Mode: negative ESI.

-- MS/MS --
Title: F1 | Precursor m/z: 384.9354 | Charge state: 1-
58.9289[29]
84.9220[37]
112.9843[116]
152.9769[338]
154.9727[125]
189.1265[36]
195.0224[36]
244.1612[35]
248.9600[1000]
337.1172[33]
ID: Likely inorganic or metal-containing ion. Elutes at 28.1 min. CE 21.5.

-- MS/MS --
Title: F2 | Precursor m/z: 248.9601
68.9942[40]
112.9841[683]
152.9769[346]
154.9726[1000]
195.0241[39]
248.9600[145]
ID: Likely inorganic or metal-containing ion. Elutes at 28.0 min. CE 21.5.

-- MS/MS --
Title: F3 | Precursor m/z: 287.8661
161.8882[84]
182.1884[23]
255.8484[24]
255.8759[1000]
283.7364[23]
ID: Likely inorganic or metal-containing ion. A better scan would help confirm this. Elutes at 28.0 min. CE 21.5.

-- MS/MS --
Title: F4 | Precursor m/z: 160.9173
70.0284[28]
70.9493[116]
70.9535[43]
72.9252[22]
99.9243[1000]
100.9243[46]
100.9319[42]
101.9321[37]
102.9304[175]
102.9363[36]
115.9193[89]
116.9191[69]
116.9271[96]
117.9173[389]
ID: Likely inorganic or metal-containing ion. The spectrum may be mixed. Elutes at 28.0 min. CE 21.5.

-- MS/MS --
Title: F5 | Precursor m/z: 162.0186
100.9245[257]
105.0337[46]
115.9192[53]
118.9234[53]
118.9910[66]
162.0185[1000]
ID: Likely inorganic or metal-containing ion. Elutes at 28.0 min. CE 21.5.

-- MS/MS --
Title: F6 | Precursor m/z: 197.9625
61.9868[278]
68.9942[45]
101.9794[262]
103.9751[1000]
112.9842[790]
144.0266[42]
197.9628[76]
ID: Likely inorganic or metal-containing ion. Elutes at 28.1 min. CE 21.5.

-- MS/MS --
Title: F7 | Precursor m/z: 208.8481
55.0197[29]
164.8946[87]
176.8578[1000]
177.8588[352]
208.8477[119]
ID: Likely inorganic or metal-containing ion. Elutes at 28.0 min. CE 21.5.

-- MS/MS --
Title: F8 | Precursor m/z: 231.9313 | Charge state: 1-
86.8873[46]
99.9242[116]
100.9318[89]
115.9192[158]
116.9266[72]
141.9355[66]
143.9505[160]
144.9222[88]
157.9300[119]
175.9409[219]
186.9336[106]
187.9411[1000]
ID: Likely inorganic or metal-containing ion. Elutes at 28.0 min. CE 21.5.

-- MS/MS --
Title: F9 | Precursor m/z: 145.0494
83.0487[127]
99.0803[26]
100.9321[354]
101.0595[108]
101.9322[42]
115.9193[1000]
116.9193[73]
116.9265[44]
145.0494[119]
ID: Likely inorganic or metal-containing ion. The spectrum may be mixed. Elutes at 28.0 min. CE 21.5.

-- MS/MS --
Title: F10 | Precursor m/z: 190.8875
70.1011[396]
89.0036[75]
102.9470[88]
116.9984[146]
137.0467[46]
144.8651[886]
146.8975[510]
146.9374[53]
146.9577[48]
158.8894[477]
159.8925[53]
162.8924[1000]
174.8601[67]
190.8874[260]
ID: Likely inorganic or metal-containing ion. The spectrum may be mixed. Elutes at 28.0 min. CE 21.5.

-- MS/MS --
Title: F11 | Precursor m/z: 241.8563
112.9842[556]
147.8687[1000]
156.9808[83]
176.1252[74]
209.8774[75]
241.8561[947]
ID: Likely inorganic or metal-containing ion. A better scan would help confirm this. Elutes at 28.1 min. CE 21.5.

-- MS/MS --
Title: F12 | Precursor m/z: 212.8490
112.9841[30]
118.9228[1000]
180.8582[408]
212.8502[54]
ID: Likely inorganic or metal-containing ion. The spectrum may be mixed. Elutes at 28.1 min. CE 21.5.

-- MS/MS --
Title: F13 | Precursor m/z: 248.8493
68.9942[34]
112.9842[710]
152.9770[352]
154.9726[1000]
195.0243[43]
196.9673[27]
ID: Likely inorganic or metal-containing ion. The spectrum may be mixed. Elutes at 28.0 min. CE 21.5.

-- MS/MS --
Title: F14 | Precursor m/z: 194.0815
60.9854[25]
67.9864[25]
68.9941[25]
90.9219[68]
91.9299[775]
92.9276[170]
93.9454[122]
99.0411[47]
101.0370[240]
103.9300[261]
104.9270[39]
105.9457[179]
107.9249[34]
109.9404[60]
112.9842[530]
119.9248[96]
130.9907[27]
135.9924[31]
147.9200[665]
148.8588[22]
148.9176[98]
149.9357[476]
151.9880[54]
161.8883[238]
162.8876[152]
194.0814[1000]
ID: Likely inorganic or metal-containing ion. The spectrum may be mixed. Elutes at 28.0 min. CE 21.5.

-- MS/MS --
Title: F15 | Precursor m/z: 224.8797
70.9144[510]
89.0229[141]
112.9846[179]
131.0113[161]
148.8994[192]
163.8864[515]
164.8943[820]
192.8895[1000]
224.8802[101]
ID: Likely inorganic or metal-containing ion. Elutes at 28.0 min. CE 21.5.

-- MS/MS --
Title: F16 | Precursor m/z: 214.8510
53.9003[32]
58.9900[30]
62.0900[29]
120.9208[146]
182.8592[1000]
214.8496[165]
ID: Likely inorganic or metal-containing ion. A better scan would help confirm this. The spectrum may be mixed. Elutes at 28.0 min. CE 21.5.

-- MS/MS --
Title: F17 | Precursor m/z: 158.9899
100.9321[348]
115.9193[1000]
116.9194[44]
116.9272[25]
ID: Likely inorganic or metal-containing ion. The spectrum may be mixed. Elutes at 28.0 min. CE 21.5.

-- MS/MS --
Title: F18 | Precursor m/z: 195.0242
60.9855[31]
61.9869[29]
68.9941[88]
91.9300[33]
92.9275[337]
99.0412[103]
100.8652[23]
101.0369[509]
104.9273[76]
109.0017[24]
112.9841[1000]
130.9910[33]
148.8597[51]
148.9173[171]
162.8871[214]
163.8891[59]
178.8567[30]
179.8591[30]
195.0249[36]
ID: Likely inorganic or metal-containing ion. The spectrum may be mixed. Elutes at 28.0 min. CE 21.5.

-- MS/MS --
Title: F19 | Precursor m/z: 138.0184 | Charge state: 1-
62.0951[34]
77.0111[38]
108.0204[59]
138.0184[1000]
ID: Likely inorganic or metal-containing ion. A better scan would help confirm this. Elutes at 28.0 min. CE 21.5.

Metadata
Sample origin: Solanum lycopersicum
Acquired on: Thermo Q Exactive Plus Orbitrap
This injection: material: roots; treatment: hypoxia (48 h waterlogging); strain: Moneymaker; method: C30 reversed phase, negative mode; extract: isopropanol/chloroform/methanol lipid extraction; chromatography: Reversed phase; Thermo Accucore C30 (150 x 2.1mm,2.6um)
Project: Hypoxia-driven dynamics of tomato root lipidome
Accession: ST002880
